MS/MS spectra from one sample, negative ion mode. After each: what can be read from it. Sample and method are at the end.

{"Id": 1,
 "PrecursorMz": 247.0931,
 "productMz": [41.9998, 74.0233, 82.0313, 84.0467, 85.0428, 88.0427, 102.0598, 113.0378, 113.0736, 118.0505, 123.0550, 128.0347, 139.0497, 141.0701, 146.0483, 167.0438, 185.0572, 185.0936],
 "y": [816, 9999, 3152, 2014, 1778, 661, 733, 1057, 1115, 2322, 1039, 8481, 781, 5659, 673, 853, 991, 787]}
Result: Composition C9H15N2O6-; not identified further. Elutes at 423 s.

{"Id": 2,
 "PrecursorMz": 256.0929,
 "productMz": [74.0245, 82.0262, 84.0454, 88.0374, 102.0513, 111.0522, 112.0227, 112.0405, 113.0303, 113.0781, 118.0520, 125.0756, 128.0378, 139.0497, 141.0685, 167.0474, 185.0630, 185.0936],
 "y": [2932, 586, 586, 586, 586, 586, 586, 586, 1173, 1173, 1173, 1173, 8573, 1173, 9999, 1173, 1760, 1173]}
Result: Tentative composition C10H14N3O5-. Another ion of the same compound would help confirm this. Confidence 0.82. Elutes at 424 s.
Peak formulas, by exact mass: 185.0936 C8H13N2O3- loss of C2HNO2; 167.0474 C7H7N2O3- loss of C3H7NO2; 118.0520 C4H8NO3-; 112.0405 C5H6NO2-; 84.0454 C4H6NO-; 74.0245 C2H4NO2-

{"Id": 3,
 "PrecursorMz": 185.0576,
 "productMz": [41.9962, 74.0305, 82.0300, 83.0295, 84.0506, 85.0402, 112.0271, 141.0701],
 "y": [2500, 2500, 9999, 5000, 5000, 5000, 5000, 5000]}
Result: Tentatively NC(CCC(=O)O)C(=O)NCC(=O)O or a related isomer (C7H12N2O5, [M-H-H2O]-). Class: Carboxylic acids and derivatives. Another ion of the same compound would help confirm this. Confidence 0.51. Elutes at 425 s.
Peak formulas, by exact mass: 85.0402 C3H5N2O-; 82.0300 C4H4NO-

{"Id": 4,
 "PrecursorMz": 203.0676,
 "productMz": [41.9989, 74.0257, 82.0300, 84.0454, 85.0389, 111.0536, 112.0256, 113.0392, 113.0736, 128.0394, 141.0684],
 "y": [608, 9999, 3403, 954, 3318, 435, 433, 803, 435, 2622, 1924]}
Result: Tentatively NC(CCC(=O)O)C(=O)NCC(=O)O or a related isomer (C7H12N2O5, [M-H]-). Class: Carboxylic acids and derivatives. Confidence 0.63. Elutes at 425 s.
Peak formulas, by exact mass: 112.0256 CH6NO5- loss of C6H5N; 84.0454 C4H6NO-; 82.0300 C4H4NO-; 74.0257 C2H4NO2-; 41.9989 CNO-
Ranked candidates for C7H12N2O5 [M-H]-: NC(CCC(=O)O)C(=O)NCC(=O)O: 0.63; Glutamylglycine, NC(CCC(=O)NCC(=O)O)C(=O)O: 0.03; other: 0.34

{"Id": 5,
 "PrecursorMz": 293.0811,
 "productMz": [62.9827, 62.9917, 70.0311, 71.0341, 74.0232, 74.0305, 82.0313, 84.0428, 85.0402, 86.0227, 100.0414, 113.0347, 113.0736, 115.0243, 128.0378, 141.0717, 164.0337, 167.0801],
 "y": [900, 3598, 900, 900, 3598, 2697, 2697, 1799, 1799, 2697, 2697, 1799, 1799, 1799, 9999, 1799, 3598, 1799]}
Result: Tentative composition C10H17N2O6S-. Confidence 0.58. Elutes at 425 s.
Peak formulas, by exact mass: 113.0347 C4H5N2O2-; 100.0414 C4H6NO2-; 85.0402 C3H5N2O-; 70.0311 C3H4NO-; 62.9917 CH3OS-

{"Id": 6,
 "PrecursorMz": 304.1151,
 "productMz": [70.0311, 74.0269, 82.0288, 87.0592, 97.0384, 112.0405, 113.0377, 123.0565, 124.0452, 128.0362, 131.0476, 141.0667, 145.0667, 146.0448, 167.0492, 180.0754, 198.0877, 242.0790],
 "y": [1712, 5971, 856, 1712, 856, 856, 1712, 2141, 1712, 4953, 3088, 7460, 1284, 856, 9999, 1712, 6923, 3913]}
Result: Ion C11H18N3O7-, likely [M-H]- of C11H19N3O7; structure open. Confidence 0.74. Elutes at 425 s.
Peak formulas, by exact mass: 242.0790 C9H12N3O5- loss of C2H6O2; 198.0877 C8H12N3O3-; 146.0448 C5H8NO4-; 145.0667 C10H9O-; 141.0667 C6H9N2O2-; 131.0476 C4H7N2O3-; 128.0362 C5H6NO3-; 123.0565 C6H7N2O-; 112.0405 C5H6NO2-; 82.0288 C4H4NO-; 70.0311 C3H4NO-

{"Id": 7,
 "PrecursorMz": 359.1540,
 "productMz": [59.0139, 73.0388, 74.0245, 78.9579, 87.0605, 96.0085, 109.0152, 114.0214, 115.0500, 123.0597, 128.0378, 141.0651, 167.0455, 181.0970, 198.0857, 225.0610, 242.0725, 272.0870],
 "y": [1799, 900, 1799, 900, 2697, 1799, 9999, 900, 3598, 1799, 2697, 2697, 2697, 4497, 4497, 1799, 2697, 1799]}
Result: Tentative composition C14H23N4O7-. Another ion of the same compound would help confirm this. Confidence 0.54. Elutes at 425 s.
Peak formulas, by exact mass: 272.0870 C10H14N3O6- loss of C4H9NO; 181.0970 C9H13N2O2-; 167.0455 C7H7N2O3-; 115.0500 C4H7N2O2-; 96.0085 C4H2NO2-; 74.0245 C2H4NO2-; 59.0139 C2H3O2-

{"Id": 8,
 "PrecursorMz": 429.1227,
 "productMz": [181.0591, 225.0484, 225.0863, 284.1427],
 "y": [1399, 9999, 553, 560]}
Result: Tentative composition C15H25O14-. Another ion of the same compound would help confirm this. Elutes at 425 s.

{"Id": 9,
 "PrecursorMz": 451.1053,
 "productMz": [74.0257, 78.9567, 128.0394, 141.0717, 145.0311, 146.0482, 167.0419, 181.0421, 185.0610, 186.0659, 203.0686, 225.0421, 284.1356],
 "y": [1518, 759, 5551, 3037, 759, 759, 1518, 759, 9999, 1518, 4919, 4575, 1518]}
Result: Tentative composition C15H24NaO14-. Another ion of the same compound would help confirm this. Confidence 0.62. Elutes at 425 s.
Peak formulas, by exact mass: 225.0421 C10H9O6-; 203.0686 C10H12NaO3-; 185.0610 C12H9O2-; 141.0717 C11H9-

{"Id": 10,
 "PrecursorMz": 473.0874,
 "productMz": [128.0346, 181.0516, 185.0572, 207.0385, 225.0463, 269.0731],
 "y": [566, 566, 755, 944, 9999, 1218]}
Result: Tentative formulas, best first: C18H21N2O11S- (87% of fragment height). Elutes at 425 s.

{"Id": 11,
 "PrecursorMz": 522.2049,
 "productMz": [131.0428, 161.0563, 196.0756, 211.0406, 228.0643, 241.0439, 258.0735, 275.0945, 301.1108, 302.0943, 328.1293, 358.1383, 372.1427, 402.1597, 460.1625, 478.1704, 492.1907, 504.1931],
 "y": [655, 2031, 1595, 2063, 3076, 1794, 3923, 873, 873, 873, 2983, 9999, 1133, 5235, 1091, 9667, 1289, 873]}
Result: Unassigned. Elutes at 425 s.

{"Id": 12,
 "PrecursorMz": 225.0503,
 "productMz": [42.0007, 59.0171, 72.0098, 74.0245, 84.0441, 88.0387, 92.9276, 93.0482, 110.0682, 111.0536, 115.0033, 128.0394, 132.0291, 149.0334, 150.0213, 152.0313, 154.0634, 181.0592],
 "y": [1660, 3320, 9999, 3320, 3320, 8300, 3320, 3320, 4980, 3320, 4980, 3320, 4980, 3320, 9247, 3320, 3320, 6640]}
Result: Tentative composition C7H10N2NaO5-. Another ion of the same compound would help confirm this. Elutes at 426 s.

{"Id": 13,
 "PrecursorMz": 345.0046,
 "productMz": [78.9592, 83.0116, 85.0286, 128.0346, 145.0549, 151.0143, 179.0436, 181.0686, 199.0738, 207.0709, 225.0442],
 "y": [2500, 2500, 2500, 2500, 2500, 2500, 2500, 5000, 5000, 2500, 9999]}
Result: Likely inorganic or metal-containing ion. A better scan would help confirm this. Confidence 0.78. The spectrum may be mixed. Elutes at 426 s.

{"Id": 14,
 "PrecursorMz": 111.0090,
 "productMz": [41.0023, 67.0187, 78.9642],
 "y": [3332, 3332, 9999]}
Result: Composition C5H3O3-; not identified further. Possibly formed in the source. Some main peaks are unassigned, so the spectrum may be mixed. Elutes at 426 s.

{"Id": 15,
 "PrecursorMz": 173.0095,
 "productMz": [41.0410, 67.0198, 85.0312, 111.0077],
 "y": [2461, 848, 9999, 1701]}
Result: Likely Aconitic acid, O=C(O)C=C(CC(=O)O)C(=O)O (C6H6O6, [M-H]-). Some main peaks are unassigned, so the spectrum may be mixed. Elutes at 427 s.

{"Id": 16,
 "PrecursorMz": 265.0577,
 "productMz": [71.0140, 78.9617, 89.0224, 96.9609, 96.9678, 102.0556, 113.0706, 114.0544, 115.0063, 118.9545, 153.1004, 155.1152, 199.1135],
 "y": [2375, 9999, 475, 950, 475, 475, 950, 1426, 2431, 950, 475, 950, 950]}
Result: Composition C9H13O9-; not identified further. A better scan would help confirm this. Some main peaks are unassigned, so the spectrum may be mixed. Elutes at 427 s.

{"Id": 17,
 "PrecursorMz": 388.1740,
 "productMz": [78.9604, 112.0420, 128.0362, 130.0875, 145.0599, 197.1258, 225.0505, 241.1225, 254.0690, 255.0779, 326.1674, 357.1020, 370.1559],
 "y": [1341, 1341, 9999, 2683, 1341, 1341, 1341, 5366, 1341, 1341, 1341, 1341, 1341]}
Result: Tentatively CC(C)CC(NC(=O)CCC(N)C(=O)O)C(=O)NC(CCC(=O)O)C(=O)O or a related isomer (C16H27N3O8, [M-H]-). Class: Carboxylic acids and derivatives. Confidence 0.52. Elutes at 427 s.
Peak formulas, by exact mass: 255.0779 C14H11N2O3-; 225.0505 C9H9N2O5-; 130.0875 C6H12NO2-; 128.0362 C5H6NO3-

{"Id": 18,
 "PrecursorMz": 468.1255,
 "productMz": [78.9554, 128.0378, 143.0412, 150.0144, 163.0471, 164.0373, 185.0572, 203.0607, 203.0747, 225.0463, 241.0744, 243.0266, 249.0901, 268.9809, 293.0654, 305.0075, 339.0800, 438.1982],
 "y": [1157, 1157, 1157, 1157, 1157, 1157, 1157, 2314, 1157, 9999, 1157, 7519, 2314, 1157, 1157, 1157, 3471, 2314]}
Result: Tentative formulas, best first: C20H26N3O6S2- (90% of fragment height). The spectrum may be mixed. Elutes at 427 s.

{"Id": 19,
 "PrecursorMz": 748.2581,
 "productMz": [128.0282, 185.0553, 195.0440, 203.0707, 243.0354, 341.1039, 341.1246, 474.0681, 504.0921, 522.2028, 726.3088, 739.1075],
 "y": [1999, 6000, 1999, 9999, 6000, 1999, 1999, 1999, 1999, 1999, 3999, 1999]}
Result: Tentative formulas, best first: C32H47NO17P- (84% of fragment height). Elutes at 428 s.

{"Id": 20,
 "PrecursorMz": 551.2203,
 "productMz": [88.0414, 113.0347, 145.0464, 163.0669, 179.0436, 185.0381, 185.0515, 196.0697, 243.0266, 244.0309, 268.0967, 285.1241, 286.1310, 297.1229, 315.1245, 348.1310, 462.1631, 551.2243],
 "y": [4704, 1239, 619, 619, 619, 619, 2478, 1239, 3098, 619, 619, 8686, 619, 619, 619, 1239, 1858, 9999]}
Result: Low-mass fragments fit 113.0347 C4H5N2O2-, 88.0414 C3H6NO2-. Tentative formulas, best first: C21H35N4O13- (83% of fragment height). Elutes at 428 s.

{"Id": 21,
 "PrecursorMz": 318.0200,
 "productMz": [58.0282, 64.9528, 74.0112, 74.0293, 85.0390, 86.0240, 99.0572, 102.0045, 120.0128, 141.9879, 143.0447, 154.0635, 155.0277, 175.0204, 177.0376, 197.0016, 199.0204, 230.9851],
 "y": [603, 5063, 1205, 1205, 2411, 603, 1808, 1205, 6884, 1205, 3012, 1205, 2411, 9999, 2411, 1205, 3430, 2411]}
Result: [M+Na-2H]- of C8H15N3O5S2; probably Cystinylglycine, NC(CSSCC(N)C(=O)NCC(=O)O)C(=O)O or a near isomer. Class: Carboxylic acids and derivatives. Another ion of the same compound would help confirm this. Confidence 0.71. Elutes at 429 s.
Peak formulas, by exact mass: 199.0204 C4H11N2O3S2-; 155.0277 C6H7N2OS-; 143.0447 C3H8N2NaO3-; 120.0128 C3H6NO2S-; 99.0572 C4H7N2O-; 86.0240 C3H4NO2-; 64.9528 HS2-

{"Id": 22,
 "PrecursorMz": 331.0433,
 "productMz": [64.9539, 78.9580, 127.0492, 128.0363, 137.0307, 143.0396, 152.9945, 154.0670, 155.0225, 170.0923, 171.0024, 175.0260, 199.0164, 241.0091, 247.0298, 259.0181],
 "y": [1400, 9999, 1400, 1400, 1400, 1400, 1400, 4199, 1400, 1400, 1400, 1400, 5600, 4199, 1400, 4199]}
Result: Composition C9H16O11P-; not identified further. A better scan would help confirm this. Some main peaks are unassigned, so the spectrum may be mixed. Elutes at 429 s.

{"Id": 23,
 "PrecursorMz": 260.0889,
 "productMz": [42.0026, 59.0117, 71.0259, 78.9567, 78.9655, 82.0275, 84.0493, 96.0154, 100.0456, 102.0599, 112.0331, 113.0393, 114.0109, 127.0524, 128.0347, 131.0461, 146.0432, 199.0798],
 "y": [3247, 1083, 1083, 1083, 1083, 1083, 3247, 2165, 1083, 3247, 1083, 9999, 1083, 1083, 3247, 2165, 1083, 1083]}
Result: Composition C9H14N3O6-; not identified further. Elutes at 429 s.

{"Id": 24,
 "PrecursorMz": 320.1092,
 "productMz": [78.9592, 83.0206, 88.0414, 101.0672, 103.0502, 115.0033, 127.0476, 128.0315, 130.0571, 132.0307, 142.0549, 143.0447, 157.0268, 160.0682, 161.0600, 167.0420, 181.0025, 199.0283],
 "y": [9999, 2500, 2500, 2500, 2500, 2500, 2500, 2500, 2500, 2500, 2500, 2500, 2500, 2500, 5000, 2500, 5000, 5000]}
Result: Tentative composition C11H18N3O8-. Another ion of the same compound would help confirm this. Elutes at 430 s.

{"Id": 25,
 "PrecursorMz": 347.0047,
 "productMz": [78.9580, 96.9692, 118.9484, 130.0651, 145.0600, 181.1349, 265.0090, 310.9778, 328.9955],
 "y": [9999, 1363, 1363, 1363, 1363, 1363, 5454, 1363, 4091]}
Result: Precursor loses H2O to 328.9955. Tentative formulas, best first: C11H12ClN4O3S2- (76% of fragment height). Elutes at 430 s.

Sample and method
Source: Homo sapiens
Acquired on: ABI Sciex 6600 TripleTOF
Genotype: wild type
Strain: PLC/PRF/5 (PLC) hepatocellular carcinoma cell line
Material: Cultured cells
This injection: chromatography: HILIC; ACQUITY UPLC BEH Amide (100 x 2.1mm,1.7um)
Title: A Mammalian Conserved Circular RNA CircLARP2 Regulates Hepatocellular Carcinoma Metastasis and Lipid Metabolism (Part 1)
